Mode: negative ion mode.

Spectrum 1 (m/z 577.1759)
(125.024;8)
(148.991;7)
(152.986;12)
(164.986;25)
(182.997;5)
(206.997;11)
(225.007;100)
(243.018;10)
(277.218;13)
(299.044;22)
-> Candidate ion formulas, none certain: C28H33O11S- 0.74. The first would be C28H34O11S as [M-H]-. Assuming C28H33O11S-: assigned ions: 299.044 C9H15O9S-, 243.018 C6H11O8S-, 225.007 C6H9O7S-, 206.997 C6H7O6S-, 182.997 C4H7O6S-, 164.986 C4H5O5S-, 152.986 C3H5O5S-, 148.991 C4H5O4S-, 125.024 C6H5O3-. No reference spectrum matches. The spectrum may be mixed. It comes off at 405 s. Collision energy 30.

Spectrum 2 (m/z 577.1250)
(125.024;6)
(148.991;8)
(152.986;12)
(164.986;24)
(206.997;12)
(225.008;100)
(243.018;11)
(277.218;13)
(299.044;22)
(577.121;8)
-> Candidate ion formulas, none certain: C23H29O15S- 0.93. The first would be C23H30O15S as [M-H]-. Assuming C23H29O15S-: main product ions: 299.044 C9H15O9S-, 243.018 C6H11O8S-, 225.008 C6H9O7S-, 206.997 C6H7O6S-, 164.986 C4H5O5S-, 152.986 C3H5O5S-, 148.991 C4H5O4S-, 125.024 C6H5O3-. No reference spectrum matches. The spectrum may be mixed. It comes off at 406 s. Collision energy 30.

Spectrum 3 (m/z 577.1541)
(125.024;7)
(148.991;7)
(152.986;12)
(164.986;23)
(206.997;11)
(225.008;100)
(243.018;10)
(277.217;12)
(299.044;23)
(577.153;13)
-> Candidate ion formulas, none certain: C31H29O9S- 0.46. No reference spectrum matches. The spectrum may be mixed. It comes off at 406 s. Collision energy 30.

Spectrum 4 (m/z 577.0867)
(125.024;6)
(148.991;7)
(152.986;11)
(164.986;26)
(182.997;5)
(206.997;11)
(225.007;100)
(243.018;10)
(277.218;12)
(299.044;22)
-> Small ions: 125.024 C6H5O3-. Candidate ion formulas, none certain: C22H25O16S- 0.26. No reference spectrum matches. The spectrum may be mixed. It comes off at 407 s. Collision energy 30.

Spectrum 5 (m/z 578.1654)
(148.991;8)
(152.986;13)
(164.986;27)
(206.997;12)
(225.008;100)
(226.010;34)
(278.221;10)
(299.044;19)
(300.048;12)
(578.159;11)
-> Candidate ion formulas, none certain: C22H32N3O13S- 0.12. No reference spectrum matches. The spectrum may be mixed. It comes off at 408 s. Collision energy 30.

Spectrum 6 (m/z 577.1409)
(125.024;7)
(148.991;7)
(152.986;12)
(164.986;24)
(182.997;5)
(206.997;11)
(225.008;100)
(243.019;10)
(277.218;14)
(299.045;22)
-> Small ions: 125.024 C6H5O3-. Candidate ion formulas, none certain: C27H29O12S- 0.41. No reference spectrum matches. The spectrum may be mixed. It comes off at 409 s. Collision energy 30.

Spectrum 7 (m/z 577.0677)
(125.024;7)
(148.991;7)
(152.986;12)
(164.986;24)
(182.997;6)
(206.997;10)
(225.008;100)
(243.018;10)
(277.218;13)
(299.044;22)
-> Candidate ion formulas, none certain: C25H21O14S- 0.11. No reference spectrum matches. The spectrum may be mixed. It comes off at 409 s. Collision energy 30.

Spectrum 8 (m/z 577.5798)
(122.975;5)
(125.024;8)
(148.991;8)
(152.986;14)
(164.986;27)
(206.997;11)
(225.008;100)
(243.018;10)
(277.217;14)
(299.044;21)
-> Likely multiply charged ion. Another ion of the same compound would help confirm this. Estimated probability 0.90. The spectrum may be mixed. It comes off at 409 s. Collision energy 30.

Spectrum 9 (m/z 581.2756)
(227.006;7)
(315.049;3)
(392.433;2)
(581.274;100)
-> Tentatively the lipid LPI 17:2 (C26H47O12P, [M-H]-). Estimated probability 0.60. The spectrum may be mixed. It comes off at 411 s. Collision energy 30.
Peak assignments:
- 315.049: C9H16O10P-
- 581.274: precursor

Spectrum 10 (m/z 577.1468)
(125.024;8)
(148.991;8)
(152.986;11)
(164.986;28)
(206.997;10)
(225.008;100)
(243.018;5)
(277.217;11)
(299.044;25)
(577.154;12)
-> Small ions: 125.024 C6H5O3-. Candidate ion formulas, none certain: C20H33O17S- 0.09. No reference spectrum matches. The spectrum may be mixed. It comes off at 413 s. Collision energy 30.

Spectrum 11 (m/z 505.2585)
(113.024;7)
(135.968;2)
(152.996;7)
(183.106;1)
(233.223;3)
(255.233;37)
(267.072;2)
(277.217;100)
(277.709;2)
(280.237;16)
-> Tentatively the lipid LPG 18:3 (C24H43O9P, [M-H]-). Estimated probability 0.51. The spectrum may be mixed. It comes off at 418 s. Collision energy 30.
Peak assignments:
- 113.024: C5H5O3-
- 152.996: C3H6O5P-
- 255.233: C16H31O2-
- 277.217: C18H29O2-

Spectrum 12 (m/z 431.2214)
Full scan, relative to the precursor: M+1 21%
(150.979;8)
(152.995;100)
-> Ion C21H36O7P-, likely [M-H]- of C21H37O7P; structure open. Estimated probability 0.99. It comes off at 419 s. Collision energy 30.
Peak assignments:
- 150.979: C3H4O5P-
- 152.995: C3H6O5P-

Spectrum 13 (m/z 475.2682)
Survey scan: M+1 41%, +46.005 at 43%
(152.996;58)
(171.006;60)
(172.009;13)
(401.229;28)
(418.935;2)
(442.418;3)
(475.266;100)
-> Best ion formula, uncertain: C23H41NO7P-. Likely class: Glycerophospholipids. The selected precursor is its M+1 isotope peak. Estimated probability 0.76. It comes off at 420 s. Collision energy 30.

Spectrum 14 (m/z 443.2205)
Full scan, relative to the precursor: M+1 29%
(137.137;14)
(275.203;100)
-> Best ion formula, uncertain: C20H37NaO7P-. Another ion of the same compound would help confirm this. It comes off at 421 s. Collision energy 30.

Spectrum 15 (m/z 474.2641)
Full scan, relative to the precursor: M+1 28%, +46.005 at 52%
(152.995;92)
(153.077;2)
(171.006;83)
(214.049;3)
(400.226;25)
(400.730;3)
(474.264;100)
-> Best ion formula, uncertain: C23H41NO7P-. Estimated probability 0.78. It comes off at 423 s. Collision energy 30.
Peak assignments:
- 152.995: C3H6O5P-
- 171.006: C3H8O6P-
- 400.226: C20H35NO5P- loss of C3H6O2
- 474.264: precursor

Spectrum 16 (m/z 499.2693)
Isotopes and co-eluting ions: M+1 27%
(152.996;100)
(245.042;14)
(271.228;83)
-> Tentatively CCCCCCCCCCCCCCCC(=O)OCC(COP(=O)(O)OCC(O)CO)OO or a related isomer (C22H45O10P, [M-H]-). Estimated probability 0.51. It comes off at 423 s. Collision energy 30.
Peak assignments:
- 152.996: C3H6O5P-
- 245.042: C6H14O8P-
- 271.228: C16H31O3-

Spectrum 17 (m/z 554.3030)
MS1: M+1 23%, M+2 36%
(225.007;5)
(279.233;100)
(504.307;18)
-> Tentatively the lipid LPC 18:2 (C26H50NO7P, [M+Cl]-). A better scan would help confirm this. Estimated probability 0.66. It comes off at 427 s. Collision energy 30.
Peak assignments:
- 279.233: C18H31O2-

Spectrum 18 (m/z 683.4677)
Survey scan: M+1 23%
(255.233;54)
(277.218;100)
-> Ion C38H68O8P-, likely [M-H]- of C38H69O8P; structure open. Estimated probability 0.98. It comes off at 427 s. Collision energy 30.
Peak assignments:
- 255.233: C16H31O2-
- 277.218: C18H29O2-
Possible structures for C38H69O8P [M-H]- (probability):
- CCCCCC=CCC=CCC=CCCCCC(=O)OC(COC(=O)CCCCCCCCCCCCCCC)COP(=O)(O)OC (in silico): 0.10
- CCC=CCC=CCC=CCCCCCCCC(=O)OCC(COP(=O)(O)OC)OC(=O)CCCCCCCCCCCCCCC (in silico): 0.07
- something else: 0.83

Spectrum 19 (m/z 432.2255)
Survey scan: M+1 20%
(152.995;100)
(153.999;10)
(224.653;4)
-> Probably LPA 18:3, C21H37O7P, as [M-H]-. The selected precursor is its M+1 isotope peak. Estimated probability 0.75. It comes off at 428 s. Collision energy 30.

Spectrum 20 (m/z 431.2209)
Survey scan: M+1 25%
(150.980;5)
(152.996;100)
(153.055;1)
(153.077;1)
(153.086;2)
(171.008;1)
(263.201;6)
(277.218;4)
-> Ion C21H36O7P-, likely [M-H]- of C21H37O7P; structure open. Likely class: Glycerophospholipids. Estimated probability 0.99. It comes off at 429 s. Collision energy 30.
Peak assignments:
- 150.980: C3H4O5P-
- 152.996: C3H6O5P-
- 263.201: C17H27O2-

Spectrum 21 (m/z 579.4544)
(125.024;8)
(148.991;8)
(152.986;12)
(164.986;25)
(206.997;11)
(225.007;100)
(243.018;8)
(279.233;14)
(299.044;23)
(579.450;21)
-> Small ions: 125.024 C6H5O3-. Candidate ion formulas, none certain: C30H64N2O6P- 0.10. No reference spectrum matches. The spectrum may be mixed. It comes off at 434 s. Collision energy 30.

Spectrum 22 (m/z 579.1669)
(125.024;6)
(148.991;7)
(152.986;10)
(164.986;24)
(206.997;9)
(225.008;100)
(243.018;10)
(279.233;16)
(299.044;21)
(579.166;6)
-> Small ions: 125.024 C6H5O3-. Candidate ion formulas, none certain: C26H31N2O11S- 0.48. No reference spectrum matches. The spectrum may be mixed. It comes off at 434 s. Collision energy 30.

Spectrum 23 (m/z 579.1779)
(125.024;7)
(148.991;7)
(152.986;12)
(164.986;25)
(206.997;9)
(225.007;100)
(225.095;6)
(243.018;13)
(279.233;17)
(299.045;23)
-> Candidate ion formulas, none certain: C25H31N4O10S- 0.25. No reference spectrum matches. The spectrum may be mixed. It comes off at 434 s. Collision energy 30.

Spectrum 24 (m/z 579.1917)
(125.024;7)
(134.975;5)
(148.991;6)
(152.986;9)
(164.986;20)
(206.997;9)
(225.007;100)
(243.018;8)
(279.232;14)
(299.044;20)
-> Candidate ion formulas, none certain: C28H35O11S- 0.10. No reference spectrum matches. The spectrum may be mixed. It comes off at 436 s. Collision energy 30.

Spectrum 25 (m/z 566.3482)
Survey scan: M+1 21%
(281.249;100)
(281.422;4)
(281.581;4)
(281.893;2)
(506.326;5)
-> Lipid LPC 18:1 (C26H52NO7P, [M+HCOO]-); chains and positions are not fixed. Estimated probability 0.92. It comes off at 439 s. Collision energy 30.
Peak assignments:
- 281.249: C18H33O2-
- 506.326: C25H49NO7P- loss of C2H4O2

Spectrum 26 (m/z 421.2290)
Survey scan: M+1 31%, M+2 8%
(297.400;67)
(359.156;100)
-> Best ion formula, uncertain: C20H37O7S-. A better scan would help confirm this. It comes off at 440 s. Collision energy 30.

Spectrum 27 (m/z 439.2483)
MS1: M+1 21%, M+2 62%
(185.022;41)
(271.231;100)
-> Best ion formula, uncertain: C20H40O8P-. Another ion of the same compound would help confirm this. Much of the strong signal is not assigned to this ion. It comes off at 440 s. Collision energy 30.

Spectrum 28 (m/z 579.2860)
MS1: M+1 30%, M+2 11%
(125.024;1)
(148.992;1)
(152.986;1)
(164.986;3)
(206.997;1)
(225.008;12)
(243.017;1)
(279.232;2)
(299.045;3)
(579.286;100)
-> Probably SQMG 18:2, C27H48O11S, as [M-H]-. Estimated probability 0.73. It comes off at 441 s. Collision energy 30.
Peak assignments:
- 125.024: C6H5O3-
- 152.986: C3H5O5S-
- 164.986: C4H5O5S-
- 206.997: C6H7O6S-
- 225.008: C6H9O7S-
- 243.017: C6H11O8S-
- 279.232: C18H31O2-
- 299.045: C9H15O9S-
- 579.286: precursor

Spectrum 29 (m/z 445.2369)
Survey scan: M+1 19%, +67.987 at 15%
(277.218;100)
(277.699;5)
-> Ion formula C22H38O7P-; adduct and structure open. Another ion of the same compound would help confirm this. It comes off at 441 s. Collision energy 30.

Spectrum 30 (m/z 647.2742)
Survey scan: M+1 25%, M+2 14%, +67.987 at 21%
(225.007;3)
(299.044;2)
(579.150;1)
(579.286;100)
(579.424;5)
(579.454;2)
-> Tentatively the lipid SQMG 18:2 (C27H48O11S, [M-H+HCOONa]-). Another ion of the same compound would help confirm this. Estimated probability 0.67. It comes off at 442 s. Collision energy 30.
Peak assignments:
- 579.286: C27H47O11S- loss of CHNaO2

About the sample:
Organism: Ipomoea batatas
Instrument: Shimadzu LCMS-9030
Sample: method: reversed-phase C18, negative mode, Shimadzu LCMS-9030 qTOF; strain: Bellevue; extract: 80% methanol; material: leaves; chromatography: Reversed phase; Shim pack Velox C18 (100 x 2.1 mm, 2.7 um)
Project: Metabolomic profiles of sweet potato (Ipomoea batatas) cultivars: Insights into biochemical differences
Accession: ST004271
